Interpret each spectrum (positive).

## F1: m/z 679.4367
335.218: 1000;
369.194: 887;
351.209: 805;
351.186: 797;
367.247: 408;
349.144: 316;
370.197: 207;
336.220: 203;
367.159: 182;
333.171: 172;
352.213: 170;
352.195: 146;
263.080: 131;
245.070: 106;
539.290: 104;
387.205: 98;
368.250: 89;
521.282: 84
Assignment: Tentative composition C36H64NaO10+. Another ion of the same compound would help confirm this. It comes off at 5.3 min.

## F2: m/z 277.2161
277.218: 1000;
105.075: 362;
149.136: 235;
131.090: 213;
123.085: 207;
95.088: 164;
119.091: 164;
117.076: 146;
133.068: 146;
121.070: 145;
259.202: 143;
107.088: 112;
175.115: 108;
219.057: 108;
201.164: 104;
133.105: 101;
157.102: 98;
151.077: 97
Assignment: Composition C18H29O2+; not identified further. Much of the strong signal is not assigned to this ion. It comes off at 5.3 min.

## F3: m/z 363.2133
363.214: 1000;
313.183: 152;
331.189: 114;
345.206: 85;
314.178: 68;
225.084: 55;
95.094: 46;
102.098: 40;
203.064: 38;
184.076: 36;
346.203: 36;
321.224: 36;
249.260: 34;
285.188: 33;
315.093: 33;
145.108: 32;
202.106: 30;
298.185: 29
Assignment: Mass differences fit H2O to 345.206, CH4O to 331.189. Composition C19H32NaO5+; not identified further. Another ion of the same compound would help confirm this. It comes off at 5.6 min.

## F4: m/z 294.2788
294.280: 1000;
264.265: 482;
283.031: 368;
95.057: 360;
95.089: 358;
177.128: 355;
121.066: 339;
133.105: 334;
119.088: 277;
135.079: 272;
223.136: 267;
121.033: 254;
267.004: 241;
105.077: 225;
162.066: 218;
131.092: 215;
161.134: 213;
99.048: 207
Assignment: Tentative composition C19H36NO+. Another ion of the same compound would help confirm this. It comes off at 5.7 min.

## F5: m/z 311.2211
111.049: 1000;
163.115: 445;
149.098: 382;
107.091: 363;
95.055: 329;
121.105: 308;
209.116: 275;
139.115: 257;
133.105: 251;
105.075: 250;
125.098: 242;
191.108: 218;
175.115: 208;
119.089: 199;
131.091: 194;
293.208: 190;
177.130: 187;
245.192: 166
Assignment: Tentative composition C18H31O4+. A better scan would help confirm this. Much of the strong signal is not assigned to this ion. It comes off at 5.7 min.

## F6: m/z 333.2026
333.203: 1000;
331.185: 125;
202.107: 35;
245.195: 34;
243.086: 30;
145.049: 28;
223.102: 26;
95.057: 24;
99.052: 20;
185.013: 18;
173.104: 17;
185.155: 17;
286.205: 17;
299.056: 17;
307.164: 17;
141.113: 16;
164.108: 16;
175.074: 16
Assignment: Tentative composition C18H30NaO4+. Another ion of the same compound would help confirm this. It comes off at 5.7 min.

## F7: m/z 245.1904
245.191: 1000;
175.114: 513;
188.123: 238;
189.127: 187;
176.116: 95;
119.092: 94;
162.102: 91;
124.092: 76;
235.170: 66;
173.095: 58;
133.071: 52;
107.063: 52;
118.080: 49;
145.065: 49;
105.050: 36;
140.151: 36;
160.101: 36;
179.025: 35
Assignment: Ion C17H25O+, likely [M+H]+ of C17H24O; structure open. It comes off at 5.8 min.

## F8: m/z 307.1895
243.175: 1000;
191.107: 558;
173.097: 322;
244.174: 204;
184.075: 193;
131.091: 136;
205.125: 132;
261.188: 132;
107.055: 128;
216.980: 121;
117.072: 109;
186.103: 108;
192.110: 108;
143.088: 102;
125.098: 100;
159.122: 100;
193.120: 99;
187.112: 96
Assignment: Mass differences fit CH2O2 + H2O to 243.175. Ion C18H27O4+, likely [M+H]+ of C18H26O4; structure open. It comes off at 6.0 min.

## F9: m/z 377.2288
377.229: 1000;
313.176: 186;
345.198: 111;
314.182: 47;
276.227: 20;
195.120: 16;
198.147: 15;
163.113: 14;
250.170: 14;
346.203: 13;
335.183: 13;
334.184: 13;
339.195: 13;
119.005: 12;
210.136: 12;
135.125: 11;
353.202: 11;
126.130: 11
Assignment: By mass alone: 163.113 C11H15O+, 126.130 C8H16N+. No formula scored well. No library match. It comes off at 6.2 min.

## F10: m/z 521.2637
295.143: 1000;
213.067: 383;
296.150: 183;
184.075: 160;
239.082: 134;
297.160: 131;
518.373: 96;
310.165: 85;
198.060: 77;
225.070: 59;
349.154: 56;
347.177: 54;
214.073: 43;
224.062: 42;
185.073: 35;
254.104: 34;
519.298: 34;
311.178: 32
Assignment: Formula candidates: C30H37N2O6+ (85% of fragment height). If right, neutral C30H36N2O6, [M+H]+. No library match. It comes off at 6.4 min.

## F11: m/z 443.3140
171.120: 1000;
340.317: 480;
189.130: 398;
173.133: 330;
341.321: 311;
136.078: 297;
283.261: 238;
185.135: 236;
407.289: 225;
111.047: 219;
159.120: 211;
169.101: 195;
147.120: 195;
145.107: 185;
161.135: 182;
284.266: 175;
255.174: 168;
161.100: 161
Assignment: Composition C28H43O4+; not identified further. A better scan would help confirm this. Much of the strong signal is not assigned to this ion. It comes off at 6.7 min.

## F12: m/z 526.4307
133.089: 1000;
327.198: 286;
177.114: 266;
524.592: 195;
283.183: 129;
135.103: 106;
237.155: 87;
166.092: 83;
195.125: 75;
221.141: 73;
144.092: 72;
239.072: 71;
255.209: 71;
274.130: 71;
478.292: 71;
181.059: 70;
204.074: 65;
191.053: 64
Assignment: Composition C27H60NO8+; not identified further. A better scan would help confirm this. It comes off at 7.0 min.

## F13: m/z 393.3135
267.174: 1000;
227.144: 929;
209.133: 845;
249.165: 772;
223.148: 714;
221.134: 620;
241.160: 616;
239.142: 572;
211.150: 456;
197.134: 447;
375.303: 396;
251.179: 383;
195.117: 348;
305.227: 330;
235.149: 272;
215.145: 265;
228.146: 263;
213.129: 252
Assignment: Peaks explained: 267.174 C19H23O+, 227.144 C16H19O+. Tentative composition C28H41O+. It comes off at 7.6 min.

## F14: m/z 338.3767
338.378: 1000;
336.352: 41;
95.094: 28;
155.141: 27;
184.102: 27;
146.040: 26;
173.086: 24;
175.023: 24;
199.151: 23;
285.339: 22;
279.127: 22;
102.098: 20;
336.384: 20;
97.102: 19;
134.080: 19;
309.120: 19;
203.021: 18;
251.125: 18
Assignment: Tentative composition C23H48N+. A better scan would help confirm this. It comes off at 7.6 min.

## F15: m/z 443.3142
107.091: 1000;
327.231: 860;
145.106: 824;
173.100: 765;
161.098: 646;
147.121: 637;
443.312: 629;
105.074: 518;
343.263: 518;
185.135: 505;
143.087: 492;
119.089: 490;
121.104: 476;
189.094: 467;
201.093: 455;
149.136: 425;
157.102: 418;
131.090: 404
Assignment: By mass alone: 157.102 C12H13+, 143.087 C11H11+. No formula scored well. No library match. It comes off at 7.7 min.

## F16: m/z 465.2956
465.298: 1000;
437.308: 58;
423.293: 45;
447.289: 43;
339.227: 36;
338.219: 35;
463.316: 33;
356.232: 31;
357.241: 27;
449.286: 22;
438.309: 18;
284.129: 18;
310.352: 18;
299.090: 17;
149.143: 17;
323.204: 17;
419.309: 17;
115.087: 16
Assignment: Mass differences fit H2O to 447.289. Tentative composition C28H42NaO4+. Another ion of the same compound would help confirm this. It comes off at 7.7 min.

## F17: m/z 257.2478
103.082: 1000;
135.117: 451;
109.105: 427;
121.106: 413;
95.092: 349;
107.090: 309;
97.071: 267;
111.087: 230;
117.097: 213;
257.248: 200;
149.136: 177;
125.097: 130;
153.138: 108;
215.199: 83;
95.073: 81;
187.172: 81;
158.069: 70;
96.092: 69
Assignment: Peaks explained: 135.117 C10H15+, 125.097 C8H13O+. Tentative composition C16H33O2+. Much of the strong signal is not assigned to this ion. It comes off at 7.7 min.

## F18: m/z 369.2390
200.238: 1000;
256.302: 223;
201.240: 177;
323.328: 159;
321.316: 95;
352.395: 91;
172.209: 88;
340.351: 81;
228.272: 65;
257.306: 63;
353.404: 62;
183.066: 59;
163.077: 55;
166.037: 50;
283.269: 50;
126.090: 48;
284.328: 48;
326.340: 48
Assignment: Composition C22H34NaO3+; not identified further. Another ion of the same compound would help confirm this. It comes off at 7.8 min.

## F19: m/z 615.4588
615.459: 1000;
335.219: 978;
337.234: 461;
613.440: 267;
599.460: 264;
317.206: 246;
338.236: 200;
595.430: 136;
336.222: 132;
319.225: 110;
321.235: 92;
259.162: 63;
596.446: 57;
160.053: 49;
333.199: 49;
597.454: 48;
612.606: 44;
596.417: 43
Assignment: Tentative composition C36H64NaO6+. This spectrum alone may not be enough to confirm it. It comes off at 8.2 min.

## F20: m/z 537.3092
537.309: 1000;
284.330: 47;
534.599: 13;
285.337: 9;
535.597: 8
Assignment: Tentative composition C31H47NaO4P+. Another ion of the same compound would help confirm this. It comes off at 8.3 min.

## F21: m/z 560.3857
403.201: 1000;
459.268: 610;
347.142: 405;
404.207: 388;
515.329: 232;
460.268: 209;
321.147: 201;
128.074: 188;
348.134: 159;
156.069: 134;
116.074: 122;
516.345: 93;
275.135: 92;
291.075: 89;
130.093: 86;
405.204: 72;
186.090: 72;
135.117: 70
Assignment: Mass differences fit C2H7N to 515.329. By mass alone: 135.117 C10H15+. No formula scored well. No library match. It comes off at 8.3 min.

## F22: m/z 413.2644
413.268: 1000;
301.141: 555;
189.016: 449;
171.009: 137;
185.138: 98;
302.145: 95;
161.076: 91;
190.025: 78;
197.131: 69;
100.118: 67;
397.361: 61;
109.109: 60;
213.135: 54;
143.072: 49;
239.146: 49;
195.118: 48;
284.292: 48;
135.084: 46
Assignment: Main product ions: 301.141 C16H22NaO4+, 189.016 C8H6NaO4+, 143.072 C7H11O3+. [M+Na]+ of C24H38O4; a weak lead is Diisooctyl phthalate, CC(C)CCCCCOC(=O)c1ccccc1C(=O)OCCCCCC(C)C or something close to it. Likely class: Benzene and substituted derivatives. It comes off at 8.4 min.
Chance of each structure for C24H38O4 [M+Na]+: Dioctyl Phthalate, CCCCCCCCOC(=O)c1ccccc1C(=O)OCCCCCCCC 30% | Diisooctyl phthalate, CC(C)CCCCCOC(=O)c1ccccc1C(=O)OCCCCCC(C)C 25% | none of these 45%

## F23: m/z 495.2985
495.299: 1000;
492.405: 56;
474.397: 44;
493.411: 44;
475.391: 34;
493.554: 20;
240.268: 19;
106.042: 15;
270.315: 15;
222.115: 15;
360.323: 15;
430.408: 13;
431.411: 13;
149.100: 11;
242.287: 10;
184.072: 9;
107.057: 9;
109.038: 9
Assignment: Tentative composition C33H39N2O2+. A better scan would help confirm this. It comes off at 8.5 min.

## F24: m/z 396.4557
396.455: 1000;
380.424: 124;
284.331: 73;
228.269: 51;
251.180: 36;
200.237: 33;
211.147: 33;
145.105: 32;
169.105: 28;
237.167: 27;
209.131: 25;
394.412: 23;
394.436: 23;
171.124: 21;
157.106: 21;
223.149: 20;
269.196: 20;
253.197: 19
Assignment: Tentative composition C27H58N+. A better scan would help confirm this. It comes off at 8.6 min.

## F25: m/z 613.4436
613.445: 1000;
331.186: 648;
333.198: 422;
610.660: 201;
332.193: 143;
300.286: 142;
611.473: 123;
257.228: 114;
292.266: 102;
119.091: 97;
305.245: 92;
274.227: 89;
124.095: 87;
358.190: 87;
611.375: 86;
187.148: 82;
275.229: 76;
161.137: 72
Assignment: No formula scored well. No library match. It comes off at 8.9 min.

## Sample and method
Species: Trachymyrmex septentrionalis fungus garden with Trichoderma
MS platform: impact
Material: fungus garden
Extract: dichloromethane-methanol 2:1
Treatment: Trichoderma sp. JKS1884
Project: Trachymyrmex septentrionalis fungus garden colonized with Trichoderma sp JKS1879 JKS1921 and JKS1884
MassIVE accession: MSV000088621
